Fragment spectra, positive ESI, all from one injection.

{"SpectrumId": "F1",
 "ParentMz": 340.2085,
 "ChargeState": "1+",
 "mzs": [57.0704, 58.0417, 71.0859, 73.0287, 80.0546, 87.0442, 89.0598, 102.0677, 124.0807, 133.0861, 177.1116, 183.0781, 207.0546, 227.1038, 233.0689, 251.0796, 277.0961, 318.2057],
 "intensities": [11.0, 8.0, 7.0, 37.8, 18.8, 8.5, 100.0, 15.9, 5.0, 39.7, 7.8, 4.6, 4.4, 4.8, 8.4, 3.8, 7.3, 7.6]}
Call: Small ions: 133.0861 C6H13O3+, 89.0598 C4H9O2+, 87.0442 C4H7O2+, 73.0287 C3H5O2+, 71.0859 C5H11+, 57.0704 C4H9+. Often a marker: 133.0861 (polyethylene glycol unit), 89.0598 (polyethylene glycol unit); isomers are possible. RT 7.1 min.

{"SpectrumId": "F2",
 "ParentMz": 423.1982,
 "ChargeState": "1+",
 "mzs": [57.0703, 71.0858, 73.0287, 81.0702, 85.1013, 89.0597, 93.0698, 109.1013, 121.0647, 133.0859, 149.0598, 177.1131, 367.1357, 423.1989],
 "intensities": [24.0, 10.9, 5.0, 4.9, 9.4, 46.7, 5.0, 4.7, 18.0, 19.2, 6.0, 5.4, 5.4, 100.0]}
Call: Likely formula C20H32O8 ([M+Na]+, ion C20H32NaO8+). Likely class: Carboxylic acids and derivatives. This ion alone may not settle the call. Estimated probability 0.89. RT 6.8 min.
Fragment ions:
  m/z 57.0703 C4H9+
  m/z 71.0858 C5H11+
  m/z 73.0287 C3H5O2+
  m/z 81.0702 C6H9+
  m/z 85.1013 C6H13+
  m/z 89.0597 C4H9O2+
  m/z 93.0698 C7H9+
  m/z 109.1013 C8H13+
  m/z 121.0647 C8H9O+
  m/z 133.0859 C6H13O3+
  m/z 149.0598 C9H9O2+
  m/z 177.1131 C8H17O4+
  m/z 367.1357 C16H24NaO8+ (C4H8 lost)
  m/z 423.1989 C20H32NaO8+ precursor

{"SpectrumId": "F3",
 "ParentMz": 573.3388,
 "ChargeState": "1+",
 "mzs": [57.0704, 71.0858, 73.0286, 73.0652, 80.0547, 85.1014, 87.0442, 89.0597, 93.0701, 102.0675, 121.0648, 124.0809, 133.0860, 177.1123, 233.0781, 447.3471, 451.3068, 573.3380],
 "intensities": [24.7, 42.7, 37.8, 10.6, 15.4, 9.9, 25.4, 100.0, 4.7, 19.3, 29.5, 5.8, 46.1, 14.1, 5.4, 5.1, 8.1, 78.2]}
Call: Small ions: 133.0860 C6H13O3+, 121.0648 C8H9O+, 89.0597 C4H9O2+, 87.0442 C4H7O2+, 85.1014 C6H13+, 73.0652 C4H9O+, 73.0286 C3H5O2+, 71.0858 C5H11+, 57.0704 C4H9+. Often a marker: 133.0860 (polyethylene glycol unit), 89.0597 (polyethylene glycol unit); isomers are possible. Candidate ion formulas, none certain: C31H50NaO8+ (90% of fragment height); C33H49O8+ (87% of fragment height); C28H49N2O10+ (84% of fragment height). RT 6.5 min.

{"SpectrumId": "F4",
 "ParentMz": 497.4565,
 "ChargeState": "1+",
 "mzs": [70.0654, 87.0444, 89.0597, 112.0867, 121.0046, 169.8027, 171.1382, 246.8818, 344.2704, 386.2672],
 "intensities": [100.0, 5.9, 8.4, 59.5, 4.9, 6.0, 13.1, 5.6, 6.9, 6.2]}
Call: Small ions: 171.1382 C10H19O2+, 112.0867 C5H10N3+, 89.0597 C4H9O2+, 87.0444 C4H7O2+, 70.0654 C4H8N+. Often a marker: 70.0654 (proline immonium); isomers are possible. RT 8.4 min.

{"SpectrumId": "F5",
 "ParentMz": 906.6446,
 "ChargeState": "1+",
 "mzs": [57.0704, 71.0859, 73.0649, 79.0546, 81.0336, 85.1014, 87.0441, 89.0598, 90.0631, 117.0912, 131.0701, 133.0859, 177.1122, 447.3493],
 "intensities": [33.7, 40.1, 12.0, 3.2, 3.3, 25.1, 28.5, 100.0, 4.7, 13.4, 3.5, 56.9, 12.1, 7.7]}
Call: Small ions: 133.0859 C6H13O3+, 117.0912 C6H13O2+, 89.0598 C4H9O2+, 87.0441 C4H7O2+, 85.1014 C6H13+, 73.0649 C4H9O+, 71.0859 C5H11+, 57.0704 C4H9+. Often a marker: 133.0859 (polyethylene glycol unit), 89.0598 (polyethylene glycol unit); isomers are possible. RT 7.0 min.

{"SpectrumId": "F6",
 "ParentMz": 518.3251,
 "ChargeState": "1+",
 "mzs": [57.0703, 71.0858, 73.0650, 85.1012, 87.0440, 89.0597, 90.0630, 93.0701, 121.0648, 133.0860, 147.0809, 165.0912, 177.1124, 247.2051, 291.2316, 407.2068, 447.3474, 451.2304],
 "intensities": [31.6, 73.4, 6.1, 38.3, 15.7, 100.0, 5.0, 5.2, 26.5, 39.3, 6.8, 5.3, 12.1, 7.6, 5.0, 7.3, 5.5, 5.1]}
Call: Small ions: 133.0860 C6H13O3+, 121.0648 C8H9O+, 93.0701 C7H9+, 89.0597 C4H9O2+, 87.0440 C4H7O2+, 85.1012 C6H13+, 73.0650 C4H9O+, 71.0858 C5H11+, 57.0703 C4H9+. Often a marker: 133.0860 (polyethylene glycol unit), 89.0597 (polyethylene glycol unit); isomers are possible. Candidate ion formulas, none certain: C26H49NO7P+ (86% of fragment height). RT 6.7 min.

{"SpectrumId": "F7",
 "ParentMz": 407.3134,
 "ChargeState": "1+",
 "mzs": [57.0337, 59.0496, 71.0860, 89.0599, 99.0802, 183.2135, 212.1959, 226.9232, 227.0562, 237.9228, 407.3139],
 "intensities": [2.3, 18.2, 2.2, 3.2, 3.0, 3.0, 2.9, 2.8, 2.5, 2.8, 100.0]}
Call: Small ions: 89.0599 C4H9O2+, 71.0860 C5H11+, 59.0496 C3H7O+, 57.0337 C3H5O+. Often a marker: 89.0599 (polyethylene glycol unit); isomers are possible. Candidate ion formulas, none certain: C25H43O4+ (56% of fragment height). RT 7.8 min.

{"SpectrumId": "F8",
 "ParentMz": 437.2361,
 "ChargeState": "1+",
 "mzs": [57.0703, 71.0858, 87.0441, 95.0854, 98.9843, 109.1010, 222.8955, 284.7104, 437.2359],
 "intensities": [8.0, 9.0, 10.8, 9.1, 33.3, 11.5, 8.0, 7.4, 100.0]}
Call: Small ions: 109.1010 C8H13+, 95.0854 C7H11+, 87.0441 C4H7O2+, 71.0858 C5H11+, 57.0703 C4H9+. Candidate ion formulas, none certain: C18H38NaO10+ (79% of fragment height). RT 7.9 min.

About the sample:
Organism or sample type: Homo sapiens
Mass spectrometer: Q Exactive
Preparation in this study: Swabs extracted with 100% water, 50% or 90% ethanol, or 50% or 90% methanol; C18 reversed-phase UHPLC, Q Exactive, positive mode LC-MS/MS.
This injection: swab type: S2; material: feces; method: C18 RP-UHPLC Q Exactive positive; extract: 100% water
Study: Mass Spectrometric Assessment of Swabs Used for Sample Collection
Tags: Swab, metabolomics, GNPS, feces
MassIVE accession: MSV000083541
